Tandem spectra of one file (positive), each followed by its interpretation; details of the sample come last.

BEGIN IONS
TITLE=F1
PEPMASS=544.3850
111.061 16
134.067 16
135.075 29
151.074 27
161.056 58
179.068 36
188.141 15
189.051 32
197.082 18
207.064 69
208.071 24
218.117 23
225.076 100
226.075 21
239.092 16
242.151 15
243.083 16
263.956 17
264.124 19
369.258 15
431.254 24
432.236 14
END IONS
Best ion formula, uncertain: C29H54NO8+. Another ion of the same compound would help confirm this. Eluted at 9.0 min.

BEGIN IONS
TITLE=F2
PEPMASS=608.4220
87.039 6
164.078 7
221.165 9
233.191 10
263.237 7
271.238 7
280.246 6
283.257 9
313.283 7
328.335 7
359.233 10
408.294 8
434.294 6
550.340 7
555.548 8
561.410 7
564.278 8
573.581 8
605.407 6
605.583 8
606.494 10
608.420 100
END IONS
Best ion formula, uncertain: C38H55N3NaO2+. Another ion of the same compound would help confirm this. Eluted at 11.8 min.

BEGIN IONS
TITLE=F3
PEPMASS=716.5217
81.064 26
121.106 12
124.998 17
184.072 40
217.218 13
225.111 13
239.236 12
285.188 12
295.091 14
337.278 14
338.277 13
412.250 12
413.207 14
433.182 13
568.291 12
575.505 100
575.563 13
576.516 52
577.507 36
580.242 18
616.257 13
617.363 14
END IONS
Best ion formula, uncertain: C39H75NO8P+. Eluted at 7.6 min.

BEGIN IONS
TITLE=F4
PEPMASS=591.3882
111.078 1
139.064 1
147.076 1
151.071 1
192.064 1
249.214 2
349.126 3 C18H21O7+
367.132 5
368.153 1
401.034 1
405.187 5 C22H29O7+
461.254 4 C26H37O7+
462.257 2
477.321 2 C28H45O6+
478.278 2
479.262 24 C26H39O8+
480.267 7
481.270 3
518.322 2
529.341 2
535.332 2
591.388 100 C34H55O8+ precursor
END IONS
Best ion formula, uncertain: C34H55O8+. Confidence 0.58. Eluted at 9.6 min.

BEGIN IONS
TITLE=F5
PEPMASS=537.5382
73.999 7
95.083 9
109.096 6
124.082 7
182.174 5
238.251 6 C16H32N+
264.281 6
265.274 6
281.294 29 C18H37N2+
282.175 6
282.279 100 C18H36NO+
283.284 35
299.305 14 C18H39N2O+
300.308 11
324.137 6
363.817 7
381.790 7
423.288 6
438.188 5
493.334 5
520.544 6
535.399 14
END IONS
C34H69N2O2+; most likely C34H68N2O2 as [M+H]+. No structure assigned. This scan alone may not settle the call. Confidence 0.72. Eluted at 10.7 min.
Ranked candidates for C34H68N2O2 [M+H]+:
  N-[2-(hexadecanoylamino)ethyl]hexadecanamide, CCCCCCCCCCCCCCCC(=O)NCCNC(=O)CCCCCCCCCCCCCCC 0.22
  2-hexyl-N-[2-(2-hexyldecanoylamino)ethyl]decanamide, CCCCCCCCC(CCCCCC)C(=O)NCCNC(=O)C(CCCCCC)CCCCCCCC 0.03
  something else 0.75

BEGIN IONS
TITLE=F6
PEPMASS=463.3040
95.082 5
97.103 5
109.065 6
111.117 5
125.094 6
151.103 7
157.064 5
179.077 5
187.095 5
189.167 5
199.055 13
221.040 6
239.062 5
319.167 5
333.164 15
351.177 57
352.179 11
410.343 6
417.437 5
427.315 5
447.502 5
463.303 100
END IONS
Small ions: 111.117 C8H15+. Eluted at 8.9 min.

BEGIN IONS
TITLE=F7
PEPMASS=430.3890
83.073 11
84.075 8
85.027 17 C4H5O2+
91.977 10
93.067 9
104.119 14
112.020 14
140.974 10
178.795 13
181.123 12 C11H17O2+
201.008 10
216.974 10
226.945 8
233.184 11
267.140 12
277.168 9
283.160 13
287.300 10
311.294 100 C20H39O2+
311.338 11
312.301 34
323.188 9
END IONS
Best ion formula, uncertain: C25H52NO4+. Confidence 0.81. Eluted at 8.0 min.

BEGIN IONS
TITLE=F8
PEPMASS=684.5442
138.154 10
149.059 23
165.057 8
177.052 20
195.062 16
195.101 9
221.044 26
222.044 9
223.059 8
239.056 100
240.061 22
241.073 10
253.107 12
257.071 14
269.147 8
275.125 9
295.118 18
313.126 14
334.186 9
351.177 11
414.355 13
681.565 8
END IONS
No confident match or formula. Eluted at 12.2 min.

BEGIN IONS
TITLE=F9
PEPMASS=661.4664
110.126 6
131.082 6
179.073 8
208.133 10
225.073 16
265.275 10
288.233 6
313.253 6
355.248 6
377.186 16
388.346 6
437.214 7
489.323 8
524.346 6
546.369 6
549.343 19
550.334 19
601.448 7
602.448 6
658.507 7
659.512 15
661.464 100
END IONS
Best ion formula, uncertain: C37H66NaO8+. Another ion of the same compound would help confirm this. Eluted at 11.3 min.

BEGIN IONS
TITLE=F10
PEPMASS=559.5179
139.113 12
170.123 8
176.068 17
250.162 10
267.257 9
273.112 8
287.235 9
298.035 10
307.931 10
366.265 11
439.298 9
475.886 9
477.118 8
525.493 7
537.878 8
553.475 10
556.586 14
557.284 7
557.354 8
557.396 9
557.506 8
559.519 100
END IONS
Best ion formula, uncertain: C34H68N2NaO2+. Another ion of the same compound would help confirm this. Eluted at 10.7 min.

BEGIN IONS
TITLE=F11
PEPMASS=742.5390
123.115 14
127.111 15 C8H15O+
139.057 15
164.005 16
184.072 100
218.112 15
311.261 17
312.201 14
334.158 14
433.258 20
434.242 23
491.316 15
502.768 17
544.157 18
577.518 17 C37H69O4+
601.518 33 C39H69O4+
602.519 20
603.540 40
605.544 14
647.469 16
685.394 18
740.530 15
END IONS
Best ion formula, uncertain: C41H77NO8P+. Likely class: Glycerophospholipids. Confidence 0.75. Eluted at 8.2 min.

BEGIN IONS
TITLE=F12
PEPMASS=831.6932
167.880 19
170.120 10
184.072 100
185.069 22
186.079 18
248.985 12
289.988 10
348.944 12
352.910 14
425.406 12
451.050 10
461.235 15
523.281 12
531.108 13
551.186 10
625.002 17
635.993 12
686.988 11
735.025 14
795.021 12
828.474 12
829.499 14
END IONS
Best ion formula, uncertain: C47H96N2O7P+. This scan alone may not settle the call. Eluted at 6.4 min.

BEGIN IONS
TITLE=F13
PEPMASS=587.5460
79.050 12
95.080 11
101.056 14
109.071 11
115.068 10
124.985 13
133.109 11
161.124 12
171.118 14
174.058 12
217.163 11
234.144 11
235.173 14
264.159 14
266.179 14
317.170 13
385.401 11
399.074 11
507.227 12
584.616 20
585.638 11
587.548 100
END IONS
Ion formula C36H72N2NaO2+; adduct and structure open. Another ion of the same compound would help confirm this. Eluted at 11.6 min.

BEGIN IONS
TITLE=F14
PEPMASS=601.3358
81.030 4
98.980 10
101.061 4 C5H9O2+
155.006 15
157.020 4
173.017 4
186.128 5
242.284 6
243.067 4
254.045 4
305.175 6 C18H25O4+
310.098 5
317.066 6
321.226 5 C16H33O6+
335.071 15 C9H20O11P+
335.191 4
341.305 100 C21H41O3+
342.311 17
343.308 5
429.332 5
457.392 4
531.320 4
END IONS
Probably LPI 18:0, C27H53O12P, as [M+H]+. Confidence 0.75. Eluted at 7.1 min.

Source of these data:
Species named by the depositors: Homo sapiens
Mass spectrometer: maXis
Preparation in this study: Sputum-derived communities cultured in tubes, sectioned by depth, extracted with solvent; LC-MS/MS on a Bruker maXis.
Treatment: untreated
Material: sputum culture section
Study: 3D WinCF Tubes
Keywords: cystic fibrosis
